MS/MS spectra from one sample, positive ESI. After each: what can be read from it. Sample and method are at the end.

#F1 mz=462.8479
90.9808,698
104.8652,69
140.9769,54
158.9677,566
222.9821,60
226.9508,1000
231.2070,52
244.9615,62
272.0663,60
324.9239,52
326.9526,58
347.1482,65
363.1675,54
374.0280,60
Reads as inorganic or metal-containing ion. This scan alone may not settle the call. (p = 0.60). Observed at 10.2 min.

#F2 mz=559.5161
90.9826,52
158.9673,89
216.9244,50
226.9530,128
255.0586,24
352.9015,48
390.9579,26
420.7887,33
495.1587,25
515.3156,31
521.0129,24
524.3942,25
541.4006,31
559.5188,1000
Tentative composition C34H68N2NaO2+. This ion alone may not settle the call. Observed at 10.3 min.

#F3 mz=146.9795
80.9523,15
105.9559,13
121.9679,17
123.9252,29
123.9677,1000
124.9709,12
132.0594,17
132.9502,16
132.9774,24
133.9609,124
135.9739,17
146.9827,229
Reads as inorganic or metal-containing ion. (p = 0.80). Observed at 10.3 min.

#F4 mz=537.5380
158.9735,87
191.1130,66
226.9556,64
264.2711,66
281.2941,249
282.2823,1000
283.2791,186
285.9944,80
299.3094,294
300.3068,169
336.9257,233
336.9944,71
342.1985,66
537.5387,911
Tentative composition C34H69N2O2+. (p = 0.56). Observed at 10.3 min.
Candidates for C34H68N2O2 [M+H]+, with the chance of each: N-[2-(hexadecanoylamino)ethyl]hexadecanamide, CCCCCCCCCCCCCCCC(=O)NCCNC(=O)CCCCCCCCCCCCCCC (39%) | not listed (61%)
Peak assignments: 264.2711: C18H34N+ | 281.2941: C18H37N2+ | 282.2823: C18H36NO+ | 299.3094: C18H39N2O+ | 537.5387: C34H69N2O2+ (precursor)

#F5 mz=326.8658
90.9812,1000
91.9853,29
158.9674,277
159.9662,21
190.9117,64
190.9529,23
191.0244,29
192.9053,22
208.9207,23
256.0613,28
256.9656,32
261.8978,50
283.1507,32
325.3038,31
Reads as inorganic or metal-containing ion. This scan alone may not settle the call. (p = 0.70). Observed at 10.3 min.

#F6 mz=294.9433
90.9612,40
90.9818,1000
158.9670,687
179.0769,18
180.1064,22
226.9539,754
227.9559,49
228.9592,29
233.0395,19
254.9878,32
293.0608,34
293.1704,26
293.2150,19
Reads as inorganic or metal-containing ion. (p = 0.80). Observed at 10.4 min.

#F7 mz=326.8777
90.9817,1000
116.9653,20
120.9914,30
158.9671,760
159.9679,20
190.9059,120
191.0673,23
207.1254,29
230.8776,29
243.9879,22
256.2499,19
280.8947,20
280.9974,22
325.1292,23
Likely salt cluster ion: C2H4O4Cl2F3Na3K+. This scan alone may not settle the call. (p = 0.92). Observed at 10.2 min.

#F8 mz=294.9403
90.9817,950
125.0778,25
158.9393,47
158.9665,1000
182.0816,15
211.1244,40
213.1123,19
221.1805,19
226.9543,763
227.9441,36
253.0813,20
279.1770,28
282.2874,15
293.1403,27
Reads as inorganic or metal-containing ion. (p = 0.80). Observed at 10.2 min.

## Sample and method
Species: Homo sapiens
Acquired on: impact
Preparation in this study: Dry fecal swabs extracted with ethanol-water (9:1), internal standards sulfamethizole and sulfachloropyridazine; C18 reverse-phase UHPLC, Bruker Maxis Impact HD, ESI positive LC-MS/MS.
Time: day 6
Material: feces
Clinical group: healthy
Method: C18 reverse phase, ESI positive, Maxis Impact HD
Extract: ethanol-water (9:1)
Data set: Malawi Legume Study
